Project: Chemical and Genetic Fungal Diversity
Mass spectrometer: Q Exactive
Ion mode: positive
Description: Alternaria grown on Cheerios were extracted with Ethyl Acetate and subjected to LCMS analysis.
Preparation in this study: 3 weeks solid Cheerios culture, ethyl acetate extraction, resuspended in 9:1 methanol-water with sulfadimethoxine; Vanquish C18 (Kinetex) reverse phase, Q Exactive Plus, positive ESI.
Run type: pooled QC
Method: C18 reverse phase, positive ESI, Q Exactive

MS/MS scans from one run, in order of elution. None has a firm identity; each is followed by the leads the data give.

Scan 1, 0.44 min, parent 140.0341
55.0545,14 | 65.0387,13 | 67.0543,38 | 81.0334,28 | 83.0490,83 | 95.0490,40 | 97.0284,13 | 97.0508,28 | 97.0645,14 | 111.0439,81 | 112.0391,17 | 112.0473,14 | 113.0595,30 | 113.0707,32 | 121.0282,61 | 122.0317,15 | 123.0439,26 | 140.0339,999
Ion formula probably C6H6NO3+. This scan alone may not settle the call.

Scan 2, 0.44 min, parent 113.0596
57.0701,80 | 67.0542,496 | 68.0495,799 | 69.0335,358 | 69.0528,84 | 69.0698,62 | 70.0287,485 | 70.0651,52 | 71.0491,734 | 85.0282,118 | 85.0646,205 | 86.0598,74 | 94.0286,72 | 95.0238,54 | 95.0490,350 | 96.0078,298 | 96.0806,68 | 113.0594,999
Composition C6H9O2+; not identified further. Estimated probability 1.00.
Chance of each structure for C6H10O3 [M+H-H2O]+: (Hydroxyethyl)methacrylate, C=C(C)C(=O)OCCO 14%; not listed 86%
Peak formulas, by exact mass: 113.0594 C6H9O2+ (precursor); 95.0490 C6H7O+; 85.0646 C5H9O+; 85.0282 C4H5O2+; 71.0491 C4H7O+; 69.0698 C5H9+; 69.0335 C4H5O+; 67.0542 C5H7+; 57.0701 C4H9+

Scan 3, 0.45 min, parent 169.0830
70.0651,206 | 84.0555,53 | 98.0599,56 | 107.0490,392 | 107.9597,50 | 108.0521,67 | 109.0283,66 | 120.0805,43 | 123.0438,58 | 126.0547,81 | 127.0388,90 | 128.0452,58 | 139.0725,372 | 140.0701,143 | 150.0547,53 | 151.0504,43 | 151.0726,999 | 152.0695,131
Ion formula probably C5H9N6O+. This ion alone may not settle the call. Estimated probability 0.79.
Peak formulas, by exact mass: 84.0555 C3H6N3+

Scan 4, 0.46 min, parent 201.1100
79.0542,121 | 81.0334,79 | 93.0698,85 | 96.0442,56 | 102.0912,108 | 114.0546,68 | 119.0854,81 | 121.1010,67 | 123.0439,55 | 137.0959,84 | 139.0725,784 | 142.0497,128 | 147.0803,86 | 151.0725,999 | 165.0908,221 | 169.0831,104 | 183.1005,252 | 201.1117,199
Ion C10H17O4+, likely [M+H]+ of C10H16O4; structure open. Much of the strong signal is not assigned to this ion.

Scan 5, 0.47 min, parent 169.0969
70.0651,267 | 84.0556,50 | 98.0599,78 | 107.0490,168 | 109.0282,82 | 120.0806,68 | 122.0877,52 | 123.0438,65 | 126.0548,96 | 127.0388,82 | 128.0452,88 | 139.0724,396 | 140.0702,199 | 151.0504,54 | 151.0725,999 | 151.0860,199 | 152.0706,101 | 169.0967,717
Ion formula probably C8H13N2O2+.

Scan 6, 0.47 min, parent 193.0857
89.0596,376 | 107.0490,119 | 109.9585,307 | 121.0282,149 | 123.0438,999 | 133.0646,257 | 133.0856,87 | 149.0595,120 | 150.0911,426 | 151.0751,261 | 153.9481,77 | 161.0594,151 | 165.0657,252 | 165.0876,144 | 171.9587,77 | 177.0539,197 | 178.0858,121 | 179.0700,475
Ion C11H13O3+, likely [M+H]+ of C11H12O3; structure open. Estimated probability 0.78.
Peak formulas, by exact mass: 179.0700 C10H11O3+; 177.0539 C10H9O3+; 161.0594 C10H9O2+; 151.0751 C9H11O2+; 149.0595 C9H9O2+; 133.0646 C9H9O+; 123.0438 C7H7O2+; 121.0282 C7H5O2+; 107.0490 C7H7O+

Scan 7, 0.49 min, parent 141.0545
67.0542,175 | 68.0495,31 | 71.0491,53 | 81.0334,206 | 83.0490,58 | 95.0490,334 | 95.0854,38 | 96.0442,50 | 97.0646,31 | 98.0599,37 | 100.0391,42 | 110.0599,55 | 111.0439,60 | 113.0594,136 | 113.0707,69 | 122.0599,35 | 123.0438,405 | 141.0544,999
Composition C7H9O3+; not identified further. This scan alone may not settle the call. Estimated probability 0.97.
Peak formulas, by exact mass: 141.0544 C7H9O3+ (precursor); 123.0438 C7H7O2+; 113.0594 C6H9O2+; 111.0439 C6H7O2+; 97.0646 C6H9O+; 95.0490 C6H7O+; 83.0490 C5H7O+; 81.0334 C5H5O+; 71.0491 C4H7O+; 67.0542 C5H7+

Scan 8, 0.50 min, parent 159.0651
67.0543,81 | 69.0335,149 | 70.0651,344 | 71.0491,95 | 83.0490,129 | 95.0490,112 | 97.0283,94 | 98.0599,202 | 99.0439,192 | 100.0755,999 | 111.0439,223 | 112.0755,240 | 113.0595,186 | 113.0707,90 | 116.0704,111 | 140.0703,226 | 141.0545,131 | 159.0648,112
Mass differences fit H2O to 141.0545, CH2O2 to 113.0595, C2H4O2 to 99.0439, CH2O2 + H2O to 95.0490. Small ions: 141.0545 C7H9O3+, 113.0707 C5H9N2O+, 113.0595 C6H9O2+, 111.0439 C6H7O2+, 99.0439 C5H7O2+, 98.0599 C5H8NO+, 97.0283 C5H5O2+, 95.0490 C6H7O+, 83.0490 C5H7O+, 71.0491 C4H7O+, 69.0335 C4H5O+, 67.0543 C5H7+. No confident formula. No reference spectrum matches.

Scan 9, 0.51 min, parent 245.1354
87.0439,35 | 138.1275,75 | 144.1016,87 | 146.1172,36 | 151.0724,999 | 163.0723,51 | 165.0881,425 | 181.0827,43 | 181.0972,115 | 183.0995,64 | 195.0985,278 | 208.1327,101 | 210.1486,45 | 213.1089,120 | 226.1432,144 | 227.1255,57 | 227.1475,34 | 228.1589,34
Ion formula probably C8H17N6O3+. This scan alone may not settle the call. Estimated probability 0.64.
Chance of each structure for C8H16N6O3 [M+H]+: COCNc1nc(NCO)nc(NCOC)n1 21%; COCN(COC)c1nc(N)nc(NCO)n1 10%; not listed 69%
Peak formulas, by exact mass: 227.1255 C8H15N6O2+; 213.1089 C7H13N6O2+; 195.0985 C7H11N6O+; 183.0995 C6H11N6O+; 181.0827 C6H9N6O+; 165.0881 C6H9N6+; 163.0723 C6H7N6+

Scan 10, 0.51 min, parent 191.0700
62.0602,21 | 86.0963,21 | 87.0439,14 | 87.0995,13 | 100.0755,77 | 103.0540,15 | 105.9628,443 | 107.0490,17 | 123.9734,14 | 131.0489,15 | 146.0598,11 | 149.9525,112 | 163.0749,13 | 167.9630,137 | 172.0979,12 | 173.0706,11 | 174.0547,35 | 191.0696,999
Ion formula probably C11H11O3+. This scan alone may not settle the call.

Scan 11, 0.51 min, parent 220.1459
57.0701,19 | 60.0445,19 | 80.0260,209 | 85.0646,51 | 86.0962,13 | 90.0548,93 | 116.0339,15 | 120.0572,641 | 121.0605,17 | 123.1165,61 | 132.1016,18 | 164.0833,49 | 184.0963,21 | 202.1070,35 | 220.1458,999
Ion C11H23ClNO+, likely [M+H]+ of C11H22ClNO; structure open. Likely class: Piperidines. Estimated probability 0.79.
Chance of each structure for C11H22ClNO [M+H]+: CC1(C)CC(O)CC(C)(C)N1CCCl (in silico) 18%; not listed 82%
Peak formulas, by exact mass: 220.1458 C11H23ClNO+ (precursor); 164.0833 C7H15ClNO+; 123.1165 C9H15+; 120.0572 C5H11ClN+; 85.0646 C5H9O+; 80.0260 C2H7ClN+

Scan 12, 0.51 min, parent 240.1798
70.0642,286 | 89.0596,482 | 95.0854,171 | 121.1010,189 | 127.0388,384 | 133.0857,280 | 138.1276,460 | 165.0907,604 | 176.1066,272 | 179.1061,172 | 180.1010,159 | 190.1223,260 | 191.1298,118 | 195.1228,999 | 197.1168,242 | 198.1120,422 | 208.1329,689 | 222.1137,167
Ion formula probably C10H26NO5+. This scan alone may not settle the call.

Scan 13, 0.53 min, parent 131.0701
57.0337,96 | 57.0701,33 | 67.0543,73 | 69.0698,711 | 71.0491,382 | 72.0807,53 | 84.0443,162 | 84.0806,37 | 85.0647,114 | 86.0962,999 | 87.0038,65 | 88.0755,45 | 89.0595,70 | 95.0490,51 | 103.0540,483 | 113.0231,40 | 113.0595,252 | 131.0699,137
Mass differences fit H2O to 113.0595, CH2O2 to 85.0647, C2H4O2 to 71.0491. Small ions: 113.0595 C6H9O2+, 89.0595 C4H9O2+, 85.0647 C5H9O+, 84.0443 C4H6NO+, 71.0491 C4H7O+, 69.0698 C5H9+, 67.0543 C5H7+, 57.0337 C3H5O+. Possible markers: 84.0443 (glutamate or glutamine fragment). No confident formula. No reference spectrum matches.

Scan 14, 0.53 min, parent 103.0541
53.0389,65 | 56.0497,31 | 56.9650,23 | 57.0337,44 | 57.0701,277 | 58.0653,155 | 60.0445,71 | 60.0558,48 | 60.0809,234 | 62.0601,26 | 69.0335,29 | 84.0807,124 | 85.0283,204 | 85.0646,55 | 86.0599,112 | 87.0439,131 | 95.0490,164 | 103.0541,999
Small ions: 53.0389 C4H5+. No confident formula. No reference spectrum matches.

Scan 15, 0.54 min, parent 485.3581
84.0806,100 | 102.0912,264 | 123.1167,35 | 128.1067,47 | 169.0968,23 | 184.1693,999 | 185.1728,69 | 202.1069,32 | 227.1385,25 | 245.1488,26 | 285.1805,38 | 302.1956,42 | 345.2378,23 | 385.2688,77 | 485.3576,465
Ion formula probably C26H49N2O6+. Estimated probability 0.50.
Chance of each structure for C26H48N2O6 [M+H]+: CC1(C)CC(O)CC(C)(C)N1CCOC(=O)CCC(=O)OCCN1C(C)(C)CC(O)CC1(C)C (in silico) 16%; not listed 84%
Peak formulas, by exact mass: 485.3576 C26H49N2O6+ (precursor); 385.2688 C20H37N2O5+; 302.1956 C15H28NO5+; 184.1693 C11H22NO+; 128.1067 C7H14NO+; 102.0912 C5H12NO+; 84.0806 C5H10N+
